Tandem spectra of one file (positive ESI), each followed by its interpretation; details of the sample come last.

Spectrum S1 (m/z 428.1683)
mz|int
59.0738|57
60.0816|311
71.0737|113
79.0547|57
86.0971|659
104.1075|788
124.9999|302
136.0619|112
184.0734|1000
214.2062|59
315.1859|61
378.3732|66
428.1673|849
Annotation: C16H31NO10P+; most likely C16H30NO10P as [M+H]+. No structure assigned. Class: Glycerophospholipids. (p = 0.71). Elutes at 4.4 min.
Peaks: 428.1673 C16H31NO10P+ precursor | 184.0734 C5H15NO4P+ | 136.0619 C4H10NO4+ | 124.9999 C2H6O4P+ | 104.1075 C5H14NO+ | 86.0971 C5H12N+ | 79.0547 C6H7+ | 60.0816 C3H10N+
Candidates for C16H30NO10P [M+H]+, with the chance of each: CC(=O)OC(COC(=O)CCCCC(=O)O)COP(=O)([O-])OCC[N+](C)(C)C (in silico) 0.05 | CC(=O)OCC(COP(=O)([O-])OCC[N+](C)(C)C)OC(=O)CCCCC(=O)O (in silico) 0.04 | C[N+](C)(C)CCOP(=O)([O-])OCC(OC(=O)CCCCCCC(=O)O)C(=O)O (in silico) 0.03 | none of these 0.88

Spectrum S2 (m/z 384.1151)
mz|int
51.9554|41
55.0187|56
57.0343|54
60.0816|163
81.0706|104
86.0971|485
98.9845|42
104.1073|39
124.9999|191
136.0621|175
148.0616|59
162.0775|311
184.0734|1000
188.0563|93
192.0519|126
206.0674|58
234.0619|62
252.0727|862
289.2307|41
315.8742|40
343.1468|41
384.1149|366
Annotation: Losses from the precursor: C5H8O4 to 252.0727. Low-mass fragments fit 86.0971 C5H12N+, 81.0706 C6H9+, 60.0816 C3H10N+, 57.0343 C3H5O+, 55.0187 C3H3O+. No formula scored well. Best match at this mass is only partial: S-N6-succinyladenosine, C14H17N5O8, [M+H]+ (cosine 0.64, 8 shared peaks). Elutes at 4.5 min.

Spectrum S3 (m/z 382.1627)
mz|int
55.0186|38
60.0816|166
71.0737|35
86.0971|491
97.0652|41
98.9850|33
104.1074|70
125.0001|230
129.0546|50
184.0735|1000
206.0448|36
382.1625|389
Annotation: Ion formula probably C15H29NO8P+. (p = 0.75). Elutes at 4.5 min.
Peaks: 382.1625 C15H29NO8P+ precursor | 184.0735 C5H15NO4P+ (loss of C10H14O4) | 129.0546 C6H9O3+ | 125.0001 C2H6O4P+ | 104.1074 C5H14NO+ | 97.0652 C6H9O+ | 86.0971 C5H12N+ | 60.0816 C3H10N+

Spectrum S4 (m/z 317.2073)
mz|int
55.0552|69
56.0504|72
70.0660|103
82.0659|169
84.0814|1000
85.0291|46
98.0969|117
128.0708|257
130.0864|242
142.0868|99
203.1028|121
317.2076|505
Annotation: C15H29N2O5+; most likely C15H28N2O5 as [M+H]+. No structure assigned. Class: Carboxylic acids and derivatives. (p = 0.87). Elutes at 4.7 min.
Peaks: 317.2076 C15H29N2O5+ precursor | 203.1028 C8H15N2O4+ (loss of C7H14O) | 142.0868 C7H12NO2+ (loss of C8H17NO3) | 130.0864 C6H12NO2+ (loss of C9H17NO3) | 128.0708 C6H10NO2+ (loss of C9H19NO3) | 98.0969 C6H12N+ | 85.0291 C4H5O2+ | 84.0814 C5H10N+ | 82.0659 C5H8N+ | 70.0660 C4H8N+ | 56.0504 C3H6N+ | 55.0552 C4H7+

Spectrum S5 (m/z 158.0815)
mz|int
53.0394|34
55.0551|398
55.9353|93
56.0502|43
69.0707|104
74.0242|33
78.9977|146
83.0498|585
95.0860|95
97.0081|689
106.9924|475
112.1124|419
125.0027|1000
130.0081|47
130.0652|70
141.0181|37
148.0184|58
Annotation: The ion is C7H12NO3+. This scan alone may not settle the call. Some main peaks are unassigned, so the spectrum may be mixed. Elutes at 4.7 min.

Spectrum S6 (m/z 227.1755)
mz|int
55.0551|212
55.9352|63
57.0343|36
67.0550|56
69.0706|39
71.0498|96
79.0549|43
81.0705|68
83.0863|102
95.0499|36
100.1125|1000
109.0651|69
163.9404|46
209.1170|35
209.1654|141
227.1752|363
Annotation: The ion is C12H23N2O2+. This scan alone may not settle the call. (p = 0.97). Elutes at 4.8 min.
Peaks: 227.1752 C12H23N2O2+ precursor | 209.1654 C12H21N2O+ (loss of H2O) | 109.0651 C7H9O+ (loss of C5H14N2O) | 100.1125 C6H14N+ (loss of C6H9NO2) | 83.0863 C6H11+ (loss of C6H12N2O2) | 81.0705 C6H9+ (loss of C6H14N2O2) | 79.0549 C6H7+ (loss of C6H16N2O2) | 71.0498 C4H7O+ (loss of C8H16N2O) | 67.0550 C5H7+ (loss of C7H16N2O2) | 55.0551 C4H7+ (loss of C8H16N2O2)

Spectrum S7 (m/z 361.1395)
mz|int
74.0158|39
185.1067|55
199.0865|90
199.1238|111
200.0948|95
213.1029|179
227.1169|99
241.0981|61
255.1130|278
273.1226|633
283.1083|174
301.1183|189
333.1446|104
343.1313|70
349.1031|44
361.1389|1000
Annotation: C18H21N2O6+; most likely C18H20N2O6 as [M+H]+. No structure assigned. (p = 0.94). Elutes at 5.1 min.
Peaks: 361.1389 C18H21N2O6+ precursor | 343.1313 C18H19N2O5+ (loss of H2O) | 333.1446 C17H21N2O5+ (loss of CO) | 301.1183 C16H17N2O4+ (loss of C2H4O2) | 283.1083 C16H15N2O3+ (loss of C2H6O3) | 255.1130 C15H15N2O2+ (loss of C3H6O4) | 241.0981 C14H13N2O2+ (loss of C4H8O4) | 227.1169 C11H17NO4+• | 213.1029 C13H13N2O+ (loss of C5H8O5) | 200.0948 C12H12N2O+• | 199.1238 C13H15N2+ (loss of C5H6O6) | 199.0865 C12H11N2O+ (loss of C6H10O5)
Candidates for C18H20N2O6 [M+H]+, with the chance of each: CC1=C(CCC(=O)O)C(=Cc2[nH]c(C=O)c(C)c2CCC(=O)O)NC1=O (in silico) 0.09 | Cc1c(-c2[nH]c(C=O)c(CCC(=O)O)c2C)[nH]c(C=O)c1CCC(=O)O (in silico) 0.03 | Cc1c(C=O)[nH]c(-c2[nH]c(C=O)c(C)c2CCC(=O)O)c1CCC(=O)O (in silico) 0.03 | none of these 0.85

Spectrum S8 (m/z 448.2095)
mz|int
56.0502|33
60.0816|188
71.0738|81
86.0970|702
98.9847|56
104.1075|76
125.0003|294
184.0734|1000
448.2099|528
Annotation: Ion formula probably C20H35NO8P+. This ion alone may not settle the call. (p = 0.66). Elutes at 5.3 min.
Peaks: 448.2099 C20H35NO8P+ precursor | 184.0734 C5H15NO4P+ | 125.0003 C2H6O4P+ | 104.1075 C5H14NO+ | 98.9847 H4O4P+ | 86.0970 C5H12N+ | 60.0816 C3H10N+

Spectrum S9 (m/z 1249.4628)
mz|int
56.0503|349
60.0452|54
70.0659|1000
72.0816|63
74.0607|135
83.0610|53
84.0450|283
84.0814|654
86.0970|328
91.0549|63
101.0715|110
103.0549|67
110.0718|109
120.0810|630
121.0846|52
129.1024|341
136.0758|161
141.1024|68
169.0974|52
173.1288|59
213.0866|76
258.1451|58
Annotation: Low-mass fragments fit 120.0810 C8H10N+, 110.0718 C5H8N3+, 103.0549 C8H7+, 101.0715 C4H9N2O+, 91.0549 C7H7+, 86.0970 C5H12N+, 84.0814 C5H10N+, 84.0450 C4H6NO+, 83.0610 C4H7N2+, 74.0607 C3H8NO+, 72.0816 C4H10N+, 70.0659 C4H8N+, 60.0452 C2H6NO+, 56.0503 C3H6N+. No formula scored well. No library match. Elutes at 5.5 min.

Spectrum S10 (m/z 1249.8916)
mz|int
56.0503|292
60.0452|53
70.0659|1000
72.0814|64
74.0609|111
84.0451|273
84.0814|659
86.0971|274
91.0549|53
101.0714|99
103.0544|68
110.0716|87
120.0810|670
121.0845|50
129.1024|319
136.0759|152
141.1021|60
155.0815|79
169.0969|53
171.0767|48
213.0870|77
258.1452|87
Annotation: Low-mass fragments fit 120.0810 C8H10N+, 110.0716 C5H8N3+, 103.0544 C8H7+, 101.0714 C4H9N2O+, 91.0549 C7H7+, 86.0971 C5H12N+, 84.0814 C5H10N+, 84.0451 C4H6NO+, 74.0609 C3H8NO+, 72.0814 C4H10N+, 70.0659 C4H8N+, 60.0452 C2H6NO+, 56.0503 C3H6N+. No formula scored well. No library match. Elutes at 5.5 min.

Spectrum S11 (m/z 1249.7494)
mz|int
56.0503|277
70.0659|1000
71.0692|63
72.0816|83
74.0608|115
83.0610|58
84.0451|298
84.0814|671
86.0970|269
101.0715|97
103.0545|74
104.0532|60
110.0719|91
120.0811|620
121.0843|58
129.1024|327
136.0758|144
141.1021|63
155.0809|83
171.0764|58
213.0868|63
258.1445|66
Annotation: Low-mass fragments fit 171.0764 C7H11N2O3+, 120.0811 C8H10N+, 103.0545 C8H7+, 101.0715 C4H9N2O+, 86.0970 C5H12N+, 84.0814 C5H10N+, 84.0451 C4H6NO+, 83.0610 C4H7N2+, 74.0608 C3H8NO+, 72.0816 C4H10N+, 70.0659 C4H8N+, 56.0503 C3H6N+. No formula scored well. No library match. Elutes at 5.5 min.

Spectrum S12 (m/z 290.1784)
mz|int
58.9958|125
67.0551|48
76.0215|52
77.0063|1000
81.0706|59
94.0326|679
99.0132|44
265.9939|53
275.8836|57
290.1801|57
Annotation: Ranked ion formulas (unconfirmed): C14H28NO3S+ (score 0.87, explains 81%). The first would be C14H27NO3S as [M+H]+. If C14H28NO3S+: fragment formulas: 94.0326 C2H8NOS+, 81.0706 C6H9+, 77.0063 C2H5OS+, 76.0215 C2H6NS+, 67.0551 C5H7+, 58.9958 C2H3S+. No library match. Elutes at 5.6 min.

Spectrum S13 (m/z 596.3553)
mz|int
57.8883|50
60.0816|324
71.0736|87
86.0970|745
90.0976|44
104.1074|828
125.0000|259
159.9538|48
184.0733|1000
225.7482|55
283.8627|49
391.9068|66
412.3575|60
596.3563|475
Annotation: Probably PC 20:1;O2, C28H54NO10P, as [M+H]+. (p = 0.79). Elutes at 5.7 min.
Peaks: 596.3563 C28H55NO10P+ precursor | 184.0733 C5H15NO4P+ | 125.0000 C2H6O4P+ | 104.1074 C5H14NO+ | 86.0970 C5H12N+ | 60.0816 C3H10N+

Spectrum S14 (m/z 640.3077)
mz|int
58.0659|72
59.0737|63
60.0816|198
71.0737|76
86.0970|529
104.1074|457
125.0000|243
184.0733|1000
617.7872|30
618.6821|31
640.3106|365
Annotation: Low-mass fragments fit 104.1074 C5H14NO+, 86.0970 C5H12N+, 60.0816 C3H10N+, 58.0659 C3H8N+. Ranked ion formulas (unconfirmed): C33H47NNaO10+ (score 0.16, explains 83%). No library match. Elutes at 5.7 min.

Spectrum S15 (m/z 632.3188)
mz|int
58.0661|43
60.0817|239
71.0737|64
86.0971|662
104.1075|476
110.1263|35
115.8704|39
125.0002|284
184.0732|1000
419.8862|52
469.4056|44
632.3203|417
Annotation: Low-mass fragments fit 104.1075 C5H14NO+, 86.0971 C5H12N+, 60.0817 C3H10N+. Ranked ion formulas (unconfirmed): C35H47NNaO8+ (score 0.30, explains 83%). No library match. Elutes at 5.8 min.

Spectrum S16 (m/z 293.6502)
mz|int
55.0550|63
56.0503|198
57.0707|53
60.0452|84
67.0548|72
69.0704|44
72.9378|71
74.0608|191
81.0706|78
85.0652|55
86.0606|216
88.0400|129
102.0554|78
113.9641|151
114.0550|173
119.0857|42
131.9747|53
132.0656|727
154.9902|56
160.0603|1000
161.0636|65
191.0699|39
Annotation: Low-mass fragments fit 88.0400 C3H6NO2+, 86.0606 C4H8NO+, 85.0652 C5H9O+, 81.0706 C6H9+, 74.0608 C3H8NO+, 67.0548 C5H7+, 60.0452 C2H6NO+, 57.0707 C4H9+, 56.0503 C3H6N+, 55.0550 C4H7+. No formula scored well. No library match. Elutes at 6.8 min.

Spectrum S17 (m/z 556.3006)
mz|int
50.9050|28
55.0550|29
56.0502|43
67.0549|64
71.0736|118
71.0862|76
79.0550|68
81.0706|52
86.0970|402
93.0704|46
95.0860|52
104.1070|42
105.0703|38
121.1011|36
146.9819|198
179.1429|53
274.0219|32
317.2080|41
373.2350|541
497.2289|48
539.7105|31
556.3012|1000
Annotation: Probably PC 18:2, C26H48NO8P, as [M+Na]+. (p = 0.79). Elutes at 7.3 min.
Peaks: 556.3012 C26H48NNaO8P+ precursor | 497.2289 C23H39NaO8P+ (loss of C3H9N) | 179.1429 C12H19O+ | 146.9819 C2H5NaO4P+ | 121.1011 C9H13+ | 105.0703 C8H9+ | 104.1070 C5H14NO+ | 95.0860 C7H11+ | 93.0704 C7H9+ | 86.0970 C5H12N+ | 81.0706 C6H9+ | 79.0550 C6H7+ | 71.0862 C5H11+ | 67.0549 C5H7+ | 56.0502 C3H6N+ | 55.0550 C4H7+

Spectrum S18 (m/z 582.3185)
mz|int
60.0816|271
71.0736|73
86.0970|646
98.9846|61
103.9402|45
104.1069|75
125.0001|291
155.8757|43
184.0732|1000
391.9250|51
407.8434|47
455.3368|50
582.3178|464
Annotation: Ion formula probably C30H49NO8P+. Class: Glycerophospholipids. (p = 0.76). Elutes at 7.5 min.
Peaks: 582.3178 C30H49NO8P+ precursor | 184.0732 C5H15NO4P+ | 125.0001 C2H6O4P+ | 104.1069 C5H14NO+ | 98.9846 H4O4P+ | 86.0970 C5H12N+ | 60.0816 C3H10N+

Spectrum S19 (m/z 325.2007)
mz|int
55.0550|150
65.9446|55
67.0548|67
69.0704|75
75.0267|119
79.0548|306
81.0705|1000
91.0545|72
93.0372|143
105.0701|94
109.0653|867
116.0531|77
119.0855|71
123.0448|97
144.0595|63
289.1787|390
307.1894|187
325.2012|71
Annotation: Ion formula probably C18H29O5+. This spectrum alone may not be enough to confirm it. (p = 0.73). Elutes at 7.5 min.
Peaks: 325.2012 C18H29O5+ precursor | 123.0448 C7H7O2+ | 119.0855 C9H11+ | 109.0653 C7H9O+ | 105.0701 C8H9+ | 91.0545 C7H7+ | 81.0705 C6H9+ | 79.0548 C6H7+ | 69.0704 C5H9+ | 67.0548 C5H7+ | 55.0550 C4H7+

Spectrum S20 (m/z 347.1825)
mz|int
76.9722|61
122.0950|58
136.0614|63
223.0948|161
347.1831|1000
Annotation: Ion formula probably C18H28NaO5+. Elutes at 7.6 min.

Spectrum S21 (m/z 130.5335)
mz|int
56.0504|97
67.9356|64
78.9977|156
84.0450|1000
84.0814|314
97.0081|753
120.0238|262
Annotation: No formula scored well. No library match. Elutes at 7.8 min.

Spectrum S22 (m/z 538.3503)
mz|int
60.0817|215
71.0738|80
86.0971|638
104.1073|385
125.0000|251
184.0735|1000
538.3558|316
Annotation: C26H53NO8P+; most likely C26H52NO8P as [M+H]+. No structure assigned. Class: Glycerophospholipids. (p = 0.75). Elutes at 8.7 min.
Peaks: 538.3558 C26H53NO8P+ precursor | 184.0735 C5H15NO4P+ | 125.0000 C2H6O4P+ | 104.1073 C5H14NO+ | 86.0971 C5H12N+ | 60.0817 C3H10N+

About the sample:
Organism or sample type: Mus musculus
MS platform: Q Exactive
Preparation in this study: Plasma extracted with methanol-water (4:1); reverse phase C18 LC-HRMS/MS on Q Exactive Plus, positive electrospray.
Method: C18 positive, Q Exactive Plus
Material: blood plasma
Treatment: control diet
Strain: C57Bl/6j
Extract: methanol-water (4:1)
Health: healthy
Dataset: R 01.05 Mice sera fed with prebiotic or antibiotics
Tags: C57Bl/6, Mice, plasma
